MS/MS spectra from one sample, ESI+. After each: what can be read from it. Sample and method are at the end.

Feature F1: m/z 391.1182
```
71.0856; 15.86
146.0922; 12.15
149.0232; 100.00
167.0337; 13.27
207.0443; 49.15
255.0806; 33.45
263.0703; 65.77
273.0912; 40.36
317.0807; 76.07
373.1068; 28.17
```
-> Neutral losses: H2O to 373.1068. Ranked ion formulas (unconfirmed): C16H19N6O4S+ (score 0.51, explains 97%). If right, neutral C16H18N6O4S, [M+H]+. Assuming C16H19N6O4S+: main product ions: 373.1068 C16H17N6O3S+, 317.0807 C13H13N6O2S+, 263.0703 C10H11N6OS+, 255.0806 C11H15N2O3S+, 146.0922 C5H12N3O2+, 71.0856 C5H11+. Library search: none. Retention time: 0.8 min.

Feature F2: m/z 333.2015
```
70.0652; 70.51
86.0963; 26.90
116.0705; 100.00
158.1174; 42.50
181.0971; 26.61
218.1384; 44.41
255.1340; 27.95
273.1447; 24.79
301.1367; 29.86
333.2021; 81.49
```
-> Ion C15H29N2O6+, likely [M+H]+ of C15H28N2O6; structure open. Retention time: 0.6 min.
Chance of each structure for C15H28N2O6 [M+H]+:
  0.37 BOC-ORN(BOC)-OH, CC(C)(C)OC(=O)NCCCC(NC(=O)OC(C)(C)C)C(=O)O
  0.63 something else
Fragment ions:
  70.0652 C4H8N+
  86.0963 C5H12N+
  116.0705 C5H10NO2+
  158.1174 C8H16NO2+
  181.0971 C9H13N2O2+
  218.1384 C10H20NO4+
  255.1340 C12H19N2O4+ loss of C3H10O2
  273.1447 C12H21N2O5+ loss of C3H8O
  333.2021 precursor

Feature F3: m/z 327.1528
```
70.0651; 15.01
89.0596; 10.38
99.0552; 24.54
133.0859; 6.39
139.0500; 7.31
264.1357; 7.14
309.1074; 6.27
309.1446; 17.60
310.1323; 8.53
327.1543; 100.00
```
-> Small ions: 133.0859 C6H13O3+, 99.0552 C4H7N2O+, 89.0596 C4H9O2+, 70.0651 C4H8N+. Possible markers: 133.0859 (polyethylene glycol unit), 89.0596 (polyethylene glycol unit), 70.0651 (proline immonium). No formula scored well. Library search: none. Retention time: 0.7 min.

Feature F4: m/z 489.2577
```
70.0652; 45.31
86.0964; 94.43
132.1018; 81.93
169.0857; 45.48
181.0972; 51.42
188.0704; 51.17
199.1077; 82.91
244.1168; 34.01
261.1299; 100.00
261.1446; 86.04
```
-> Small ions: 132.1018 C6H14NO2+, 86.0964 C5H12N+, 70.0652 C4H8N+. Possible markers: 86.0964 (leucine or isoleucine immonium), 70.0652 (proline immonium). No formula scored well. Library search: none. Retention time: 0.8 min.

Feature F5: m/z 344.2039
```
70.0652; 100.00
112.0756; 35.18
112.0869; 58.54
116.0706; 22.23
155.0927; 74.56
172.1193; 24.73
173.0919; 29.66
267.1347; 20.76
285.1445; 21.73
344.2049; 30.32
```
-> Small ions: 172.1193 C6H14N5O+, 155.0927 C6H11N4O+, 116.0706 C5H10NO2+, 112.0869 C5H10N3+, 112.0756 C6H10NO+, 70.0652 C4H8N+. Possible markers: 70.0652 (proline immonium). No formula scored well. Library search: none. Retention time: 0.8 min.

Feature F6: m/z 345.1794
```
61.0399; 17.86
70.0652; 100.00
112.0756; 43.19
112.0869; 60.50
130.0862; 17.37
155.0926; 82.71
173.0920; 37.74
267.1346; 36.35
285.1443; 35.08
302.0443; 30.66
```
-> Small ions: 173.0920 C7H13N2O3+, 155.0926 C6H11N4O+, 130.0862 C6H12NO2+, 112.0869 C5H10N3+, 112.0756 C6H10NO+, 70.0652 C4H8N+. Possible markers: 70.0652 (proline immonium). No formula scored well. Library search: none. Retention time: 0.8 min.

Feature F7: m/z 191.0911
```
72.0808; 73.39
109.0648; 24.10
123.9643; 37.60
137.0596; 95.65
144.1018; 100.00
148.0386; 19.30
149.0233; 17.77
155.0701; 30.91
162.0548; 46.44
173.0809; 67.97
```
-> Ion C8H15O5+, likely [M+H]+ of C8H14O5; structure open. Some main peaks are unassigned, so the spectrum may be mixed. Retention time: 0.9 min.

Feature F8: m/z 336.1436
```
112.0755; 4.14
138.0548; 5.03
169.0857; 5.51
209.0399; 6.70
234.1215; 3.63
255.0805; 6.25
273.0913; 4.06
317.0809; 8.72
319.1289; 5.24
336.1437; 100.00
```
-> Small ions: 138.0548 C7H8NO2+, 112.0755 C6H10NO+. No formula scored well. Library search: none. Retention time: 0.7 min.

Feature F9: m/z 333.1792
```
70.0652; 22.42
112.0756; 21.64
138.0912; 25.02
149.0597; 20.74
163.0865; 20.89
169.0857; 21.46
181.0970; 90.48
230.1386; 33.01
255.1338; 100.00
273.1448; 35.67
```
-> Small ions: 138.0912 C8H12NO+, 112.0756 C6H10NO+, 70.0652 C4H8N+. Possible markers: 70.0652 (proline immonium). No formula scored well. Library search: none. Retention time: 0.9 min.

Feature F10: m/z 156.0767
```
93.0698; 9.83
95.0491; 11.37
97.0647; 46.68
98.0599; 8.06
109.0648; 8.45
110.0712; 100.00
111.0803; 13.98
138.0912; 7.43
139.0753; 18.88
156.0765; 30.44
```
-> Likely histidine, NC(Cc1c[nH]cn1)C(=O)O (C6H9N3O2, [M+H]+). Retention time: 0.8 min.
Chance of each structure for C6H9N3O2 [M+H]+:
  0.76 histidine, NC(Cc1c[nH]cn1)C(=O)O
  0.04 2-(2-amino-1H-imidazol-5-yl)propanoic acid, CC(C(=O)O)c1cnc(N)[nH]1
  0.20 something else
Fragment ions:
  98.0599 C5H8NO+ loss of CH2N2O
  110.0712 C5H8N3+ histidine immonium
  156.0765 precursor

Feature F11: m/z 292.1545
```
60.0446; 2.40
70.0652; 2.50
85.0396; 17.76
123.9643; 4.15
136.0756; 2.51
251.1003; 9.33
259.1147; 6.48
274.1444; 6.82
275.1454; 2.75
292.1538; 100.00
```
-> Tentative composition C16H22NO4+. A better scan would help confirm this. Retention time: 0.7 min.

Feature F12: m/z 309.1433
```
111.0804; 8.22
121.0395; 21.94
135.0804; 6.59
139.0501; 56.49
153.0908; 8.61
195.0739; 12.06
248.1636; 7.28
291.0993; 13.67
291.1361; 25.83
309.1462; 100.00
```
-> Small ions: 139.0501 C6H7N2O2+, 135.0804 C9H11O+, 111.0804 C7H11O+. No formula scored well. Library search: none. Retention time: 0.8 min.

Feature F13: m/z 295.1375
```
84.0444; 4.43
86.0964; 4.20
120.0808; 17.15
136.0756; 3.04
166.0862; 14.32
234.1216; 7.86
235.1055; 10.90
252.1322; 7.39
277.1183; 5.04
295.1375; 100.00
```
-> Neutral losses: HNCO to 252.1322. Small ions: 136.0756 C8H10NO+, 86.0964 C5H12N+, 84.0444 C4H6NO+. Possible markers: 136.0756 (tyrosine immonium), 86.0964 (leucine or isoleucine immonium), 84.0444 (glutamate or glutamine fragment). Ranked ion formulas (unconfirmed): C11H20N4NaO4+ (score 0.12, explains 80%). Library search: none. Retention time: 1.1 min.

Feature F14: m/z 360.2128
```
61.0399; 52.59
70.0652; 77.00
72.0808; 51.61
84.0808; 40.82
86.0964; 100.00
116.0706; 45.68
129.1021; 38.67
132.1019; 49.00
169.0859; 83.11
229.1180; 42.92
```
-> Tentative composition C16H30N3O6+. Retention time: 0.8 min.
Fragment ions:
  70.0652 C4H8N+
  72.0808 C4H10N+
  84.0808 C5H10N+
  86.0964 C5H12N+
  116.0706 C5H10NO2+
  129.1021 C6H13N2O+
  132.1019 C6H14NO2+
  169.0859 C9H13O3+
  229.1180 C10H17N2O4+

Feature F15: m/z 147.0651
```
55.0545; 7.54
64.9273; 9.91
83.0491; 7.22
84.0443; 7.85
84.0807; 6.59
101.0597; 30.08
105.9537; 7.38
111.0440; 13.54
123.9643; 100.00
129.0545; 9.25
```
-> Ion formula C6H11O4+; adduct and structure open. Some main peaks are unassigned, so the spectrum may be mixed. Retention time: 0.7 min.

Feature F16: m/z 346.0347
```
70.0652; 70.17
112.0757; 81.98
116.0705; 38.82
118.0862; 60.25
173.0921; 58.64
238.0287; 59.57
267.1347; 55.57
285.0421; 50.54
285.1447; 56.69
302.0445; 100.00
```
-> Probably not a sample metabolite as such: iron adduct ion, FeC12H18O8+. A better scan would help confirm this. Retention time: 0.8 min.

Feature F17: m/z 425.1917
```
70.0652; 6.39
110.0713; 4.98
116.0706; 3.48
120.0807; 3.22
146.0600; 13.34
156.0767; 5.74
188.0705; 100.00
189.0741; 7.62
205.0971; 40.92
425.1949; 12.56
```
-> Tentative composition C20H29N2O8+. The call may need more than this one scan. Retention time: 0.9 min.
Fragment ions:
  70.0652 C4H8N+
  146.0600 C9H8NO+
  188.0705 C11H10NO2+
  205.0971 C11H13N2O2+
  425.1949 precursor

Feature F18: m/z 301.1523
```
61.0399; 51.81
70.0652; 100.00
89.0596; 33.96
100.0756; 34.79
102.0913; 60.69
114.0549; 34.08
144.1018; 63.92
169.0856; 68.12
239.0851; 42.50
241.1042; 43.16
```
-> Tentative composition C15H22N2NaO3+. The call may need more than this one scan. Retention time: 0.6 min.
Fragment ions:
  70.0652 C4H8N+
  100.0756 C5H10NO+
  102.0913 C5H12NO+
  114.0549 C5H8NO2+
  144.1018 C7H14NO2+
  169.0856 C9H13O3+

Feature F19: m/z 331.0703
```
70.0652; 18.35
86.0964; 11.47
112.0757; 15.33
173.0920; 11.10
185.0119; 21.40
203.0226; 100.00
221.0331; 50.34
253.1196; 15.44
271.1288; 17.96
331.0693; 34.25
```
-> Neutral losses: C6H10O4 to 185.0119. Ranked ion formulas (unconfirmed): C11H15N4O6S+ (score 0.53, explains 82%). If right, neutral C11H14N4O6S, [M+H]+. Assuming C11H15N4O6S+: fragments: 221.0331 C5H9N4O4S+, 203.0226 C5H7N4O3S+, 173.0920 C7H13N2O3+, 112.0757 C6H10NO+, 86.0964 C5H12N+, 70.0652 C4H8N+. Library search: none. Retention time: 0.7 min.

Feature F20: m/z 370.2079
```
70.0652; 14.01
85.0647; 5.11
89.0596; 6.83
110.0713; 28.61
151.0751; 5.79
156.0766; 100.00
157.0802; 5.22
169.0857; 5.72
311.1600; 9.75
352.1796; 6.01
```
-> Tentative composition C16H28N5O5+. Retention time: 0.9 min.
Fragment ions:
  70.0652 C4H8N+
  85.0647 C5H9O+
  89.0596 C4H9O2+
  110.0713 C5H8N3+
  151.0751 C9H11O2+
  156.0766 C6H10N3O2+
  169.0857 C9H13O3+
  311.1600 C15H23N2O5+ loss of CH5N3

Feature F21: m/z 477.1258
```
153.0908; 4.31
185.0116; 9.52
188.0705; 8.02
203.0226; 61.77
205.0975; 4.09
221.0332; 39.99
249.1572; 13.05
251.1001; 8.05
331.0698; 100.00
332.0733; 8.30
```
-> Reads as metal adduct ion. Retention time: 0.8 min.

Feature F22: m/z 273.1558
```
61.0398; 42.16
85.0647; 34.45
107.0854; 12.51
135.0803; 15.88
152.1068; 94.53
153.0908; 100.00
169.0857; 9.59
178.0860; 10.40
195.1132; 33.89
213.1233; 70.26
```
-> Small ions: 152.1068 C9H14NO+, 135.0803 C9H11O+, 107.0854 C8H11+, 85.0647 C5H9O+. Ranked ion formulas (unconfirmed): C11H21N4O4+ (score 0.27, explains 94%). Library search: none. Retention time: 0.9 min.

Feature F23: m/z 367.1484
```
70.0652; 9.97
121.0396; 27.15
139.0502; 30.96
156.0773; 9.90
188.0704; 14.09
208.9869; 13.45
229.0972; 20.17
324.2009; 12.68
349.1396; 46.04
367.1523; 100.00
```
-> Small ions: 139.0502 C6H7N2O2+, 70.0652 C4H8N+. Possible markers: 70.0652 (proline immonium). Ranked ion formulas (unconfirmed): C17H23N2O7+ (score 0.32, explains 74%). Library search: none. Retention time: 0.8 min.

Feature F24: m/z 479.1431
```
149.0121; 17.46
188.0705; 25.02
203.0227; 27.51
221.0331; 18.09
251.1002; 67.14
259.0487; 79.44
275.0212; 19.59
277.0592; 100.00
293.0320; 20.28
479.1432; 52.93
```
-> No formula scored well. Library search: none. Retention time: 0.9 min.

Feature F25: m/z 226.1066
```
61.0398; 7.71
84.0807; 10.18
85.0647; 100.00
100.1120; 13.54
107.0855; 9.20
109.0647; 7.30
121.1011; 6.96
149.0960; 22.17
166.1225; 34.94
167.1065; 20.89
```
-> Tentative composition C11H16NO4+. Retention time: 1.0 min.
Fragment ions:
  84.0807 C5H10N+
  85.0647 C5H9O+
  107.0855 C8H11+
  109.0647 C7H9O+
  121.1011 C9H13+
  149.0960 C10H13O+ loss of CH3NO3
  167.1065 C10H15O2+ loss of CHNO2

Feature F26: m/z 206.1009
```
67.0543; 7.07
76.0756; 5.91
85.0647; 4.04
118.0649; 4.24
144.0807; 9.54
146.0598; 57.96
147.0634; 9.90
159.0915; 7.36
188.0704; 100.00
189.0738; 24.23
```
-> Small ions: 144.0807 C10H10N+, 76.0756 C3H10NO+, 67.0543 C5H7+. No formula scored well. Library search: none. Retention time: 0.7 min.

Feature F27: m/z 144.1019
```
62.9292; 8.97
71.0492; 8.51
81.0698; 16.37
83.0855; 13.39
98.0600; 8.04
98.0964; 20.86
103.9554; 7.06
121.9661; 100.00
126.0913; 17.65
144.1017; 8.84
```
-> Ion formula C7H14NO2+; adduct and structure open. Some main peaks are unassigned, so the spectrum may be mixed. Retention time: 0.7 min.

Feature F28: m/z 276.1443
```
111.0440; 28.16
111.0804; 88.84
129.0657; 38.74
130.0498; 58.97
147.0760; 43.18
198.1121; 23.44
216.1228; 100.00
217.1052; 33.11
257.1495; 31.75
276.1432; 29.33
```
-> Tentative composition C12H22NO6+. Retention time: 1.0 min.
Fragment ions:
  111.0440 C6H7O2+
  111.0804 C7H11O+
  130.0498 C5H8NO3+
  198.1121 C10H16NO3+ loss of C2H6O3
  216.1228 C10H18NO4+ loss of C2H4O2
  276.1432 precursor

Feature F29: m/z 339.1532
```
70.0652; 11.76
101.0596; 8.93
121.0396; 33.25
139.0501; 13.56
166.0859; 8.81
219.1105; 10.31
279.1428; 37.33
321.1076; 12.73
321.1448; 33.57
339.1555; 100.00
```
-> Small ions: 139.0501 C6H7N2O2+, 101.0596 C5H9O2+, 70.0652 C4H8N+. Possible markers: 70.0652 (proline immonium). No formula scored well. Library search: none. Retention time: 0.9 min.

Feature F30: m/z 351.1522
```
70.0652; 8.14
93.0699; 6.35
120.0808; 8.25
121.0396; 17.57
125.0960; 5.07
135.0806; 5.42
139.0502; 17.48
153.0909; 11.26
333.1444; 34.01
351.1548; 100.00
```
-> Small ions: 139.0502 C6H7N2O2+, 135.0806 C9H11O+, 125.0960 C8H13O+, 120.0808 C8H10N+, 93.0699 C7H9+, 70.0652 C4H8N+. Possible markers: 120.0808 (phenylalanine immonium), 70.0652 (proline immonium). No formula scored well. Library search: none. Retention time: 0.8 min.

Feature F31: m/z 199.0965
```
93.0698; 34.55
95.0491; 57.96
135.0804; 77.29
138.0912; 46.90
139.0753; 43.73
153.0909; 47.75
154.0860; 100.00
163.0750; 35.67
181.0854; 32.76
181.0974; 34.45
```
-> Tentative composition C10H15O4+. Retention time: 1.0 min.
Chance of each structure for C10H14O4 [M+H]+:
  0.35 1-(2-methyl-5-oxooxolan-2-yl)pentane-1,4-dione, CC(=O)CCC(=O)C1(C)CCC(=O)O1
  0.65 something else
Fragment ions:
  93.0698 C7H9+
  95.0491 C6H7O+
  135.0804 C9H11O+ loss of CH2O2 + H2O
  139.0753 C8H11O2+ loss of C2H4O2
  153.0909 C9H13O2+ loss of CH2O2
  163.0750 C10H11O2+ loss of 2 H2O
  181.0854 C10H13O3+ loss of H2O

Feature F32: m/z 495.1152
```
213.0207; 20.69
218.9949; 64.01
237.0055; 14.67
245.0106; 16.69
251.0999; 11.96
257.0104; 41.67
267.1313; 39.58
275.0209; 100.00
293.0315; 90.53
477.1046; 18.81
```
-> Probably not a sample metabolite as such: iron adduct ion, FeC18H31O12+. Retention time: 0.9 min.

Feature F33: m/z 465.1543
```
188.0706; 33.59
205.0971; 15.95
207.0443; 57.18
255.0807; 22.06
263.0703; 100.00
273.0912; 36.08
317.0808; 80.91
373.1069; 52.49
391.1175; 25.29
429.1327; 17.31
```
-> Neutral losses: 2 H2O to 429.1327. No formula scored well. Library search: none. Retention time: 0.9 min.

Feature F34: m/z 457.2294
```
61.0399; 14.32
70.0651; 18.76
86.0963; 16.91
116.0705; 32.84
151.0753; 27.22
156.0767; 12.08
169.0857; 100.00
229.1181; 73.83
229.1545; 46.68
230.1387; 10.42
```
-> Tentative composition C20H33N4O8+. This ion alone may not settle the call. Retention time: 0.7 min.
Fragment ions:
  70.0651 C4H8N+
  86.0963 C5H12N+
  116.0705 C5H10NO2+
  151.0753 C9H11O2+
  156.0767 C6H10N3O2+
  169.0857 C9H13O3+
  229.1181 C10H17N2O4+
  229.1545 C11H21N2O3+
  230.1387 C11H20NO4+

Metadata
Source given for the study: built environment
MS platform: Q Exactive
Material: metal surface swab
Extract: 50% ethanol
Method: C18 positive ESI Q Exactive Plus
Surface location: door_handle_lab
Setting: research building
Title: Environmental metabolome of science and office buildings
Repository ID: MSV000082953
